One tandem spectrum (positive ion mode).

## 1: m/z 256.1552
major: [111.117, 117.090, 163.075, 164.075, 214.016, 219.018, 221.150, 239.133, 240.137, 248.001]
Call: Ion formula probably C13H22NO4+. Much of the strong signal is not assigned to this ion. Eluted at 68 s.

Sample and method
Source: Homo sapiens
Mass spectrometer: maXis
Study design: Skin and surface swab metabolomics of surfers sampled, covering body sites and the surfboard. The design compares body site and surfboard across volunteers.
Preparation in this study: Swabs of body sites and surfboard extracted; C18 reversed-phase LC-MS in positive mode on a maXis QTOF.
Material: skin swab: Nose
Method: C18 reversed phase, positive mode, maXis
Study: Surferbiome Ireland
Accession: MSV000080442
